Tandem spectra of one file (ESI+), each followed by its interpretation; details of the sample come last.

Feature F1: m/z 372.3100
strong (>30%): 283.2628 [C18H35O2+ loss of C3H7NO2] 356.2126
medium (5-30%): 57.0707 [C4H9+] 67.0549 [C5H7+] 69.0704 [C5H9+] 71.0861 [C5H11+] 81.0703 [C6H9+] 82.0735 93.0699 [C7H9+] 95.0857 [C7H11+] 96.0892 109.1011 [C8H13+] 110.1049 122.1044 134.1042 135.1076 135.1170 [C10H15+] 148.1200 149.1234 162.1358 344.1754
weak (<5%): 83.0859 [C6H11+]
ID: Tentative composition C21H42NO4+. Confidence 0.63. RT 10.5 min.

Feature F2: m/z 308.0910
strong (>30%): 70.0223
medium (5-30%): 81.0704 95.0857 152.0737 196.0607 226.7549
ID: By mass alone: 95.0857 C7H11+, 81.0704 C6H9+. No formula scored well. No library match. RT 11.2 min.

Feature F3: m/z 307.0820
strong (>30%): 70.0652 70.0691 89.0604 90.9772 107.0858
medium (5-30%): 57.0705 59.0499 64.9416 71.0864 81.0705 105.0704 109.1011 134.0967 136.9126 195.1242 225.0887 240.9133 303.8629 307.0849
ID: By mass alone: 134.0967 C9H12N+, 107.0858 C8H11+, 105.0704 C8H9+, 89.0604 C4H9O2+, 81.0705 C6H9+, 71.0864 C5H11+, 70.0652 C4H8N+, 59.0499 C3H7O+, 57.0705 C4H9+. Commonly read as 89.0604 (polyethylene glycol unit), 70.0652 (proline immonium), though other structures fit. No formula scored well. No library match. RT 10.5 min.

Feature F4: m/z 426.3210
strong (>30%): 390.2977 [C24H40NO3+ loss of 2 H2O]
medium (5-30%): 57.0705 [C4H9+] 64.9780 67.0552 [C5H7+] 69.0704 [C5H9+] 71.0859 [C5H11+] 81.0705 [C6H9+] 90.9769 95.0857 [C7H11+] 109.1011 [C8H13+] 133.1014 [C10H13+] 145.1012 [C11H13+] 367.3363 408.3824
ID: Tentative composition C24H44NO5+. Confidence 0.61. RT 10.5 min.

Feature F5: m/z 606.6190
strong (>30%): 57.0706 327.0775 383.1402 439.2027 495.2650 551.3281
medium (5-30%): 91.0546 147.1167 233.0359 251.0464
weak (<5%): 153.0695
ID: By mass alone: 91.0546 C7H7+, 57.0706 C4H9+. No formula scored well. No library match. RT 11.3 min.

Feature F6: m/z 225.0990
strong (>30%): 81.0705 [C6H9+] 95.0859 [C7H11+] 113.0825 [C4H9N4+] 137.0821 [C6H9N4+ loss of C3H4O3] 161.9695 165.0772 [C7H9N4O+ loss of C2H4O2] 179.0927 [C8H11N4O+ loss of CH2O2] 183.0875 [C7H11N4O2+ loss of C2H2O]
medium (5-30%): 55.0550 [C4H7+] 67.0548 [C5H7+] 69.0705 [C5H9+] 83.0860 [C6H11+] 95.0608 [C5H7N2+] 114.9565 115.9640 116.9722 117.9798 136.0872 [C7H10N3+ loss of C2H3NO3] 141.0773 [C5H9N4O+ loss of C4H4O2] 155.0927 [C6H11N4O+ loss of C3H2O2] 184.9862 197.1033 [C8H13N4O2+ loss of CO]
ID: C9H13N4O3+; most likely C9H12N4O3 as [M+H]+. No structure assigned. This scan alone may not settle the call. Confidence 0.77. RT 10.7 min.

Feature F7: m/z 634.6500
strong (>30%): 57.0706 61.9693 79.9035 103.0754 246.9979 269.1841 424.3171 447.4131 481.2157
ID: Tentative composition C42H84NO2+. RT 10.5 min.

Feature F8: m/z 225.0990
strong (>30%): 81.0704 [C6H9+] 95.0608 [C5H7N2+] 95.0859 [C7H11+] 113.0821 [C4H9N4+] 137.0820 [C6H9N4+ loss of C3H4O3] 141.0769 [C5H9N4O+ loss of C4H4O2] 165.0771 [C7H9N4O+ loss of C2H4O2] 179.0923 [C8H11N4O+ loss of CH2O2] 183.0876 [C7H11N4O2+ loss of C2H2O] 197.1031 [C8H13N4O2+ loss of CO]
medium (5-30%): 55.0549 [C4H7+] 57.0706 [C4H9+] 69.0704 [C5H9+] 70.0738 83.0860 [C6H11+] 96.0561 [C4H6N3+] 109.1016 114.9568 116.9720 155.0929 [C6H11N4O+ loss of C3H2O2] 161.9692 184.9853
ID: C9H13N4O3+; most likely C9H12N4O3 as [M+H]+. No structure assigned. This scan alone may not settle the call. Confidence 0.78. RT 11.2 min.

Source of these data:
Sample origin: Papio
Mass spectrometer: Q Exactive
Preparation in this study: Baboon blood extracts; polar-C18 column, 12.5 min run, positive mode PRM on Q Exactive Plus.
Material: blood
Method: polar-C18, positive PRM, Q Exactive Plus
Study: Massive UTEP BB Pos PRM 04192019
